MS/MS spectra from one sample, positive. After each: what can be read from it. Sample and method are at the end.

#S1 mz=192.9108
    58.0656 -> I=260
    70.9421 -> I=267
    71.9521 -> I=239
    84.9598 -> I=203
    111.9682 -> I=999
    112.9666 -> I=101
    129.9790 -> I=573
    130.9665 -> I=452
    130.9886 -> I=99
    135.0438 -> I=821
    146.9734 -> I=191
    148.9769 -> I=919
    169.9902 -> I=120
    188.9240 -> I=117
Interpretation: Reads as inorganic or metal-containing ion. Retention 12.1 min.

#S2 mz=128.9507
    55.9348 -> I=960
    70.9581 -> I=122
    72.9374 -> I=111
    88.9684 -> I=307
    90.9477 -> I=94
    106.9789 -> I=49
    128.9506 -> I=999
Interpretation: Reads as inorganic or metal-containing ion. Retention 12.1 min.

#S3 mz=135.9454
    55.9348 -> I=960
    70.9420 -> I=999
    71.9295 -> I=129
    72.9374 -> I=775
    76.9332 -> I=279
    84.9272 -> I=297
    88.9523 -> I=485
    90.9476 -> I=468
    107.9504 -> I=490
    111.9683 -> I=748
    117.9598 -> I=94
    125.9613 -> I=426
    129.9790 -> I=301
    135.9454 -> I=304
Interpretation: Reads as inorganic or metal-containing ion. Retention 12.1 min.

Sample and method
Mass spectrometer: Q Exactive
Study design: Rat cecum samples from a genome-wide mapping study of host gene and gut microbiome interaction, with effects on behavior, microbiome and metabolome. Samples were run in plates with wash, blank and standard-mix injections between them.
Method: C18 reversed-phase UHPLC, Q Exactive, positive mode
Run type: blank
Study: SEED - Rat Cecum
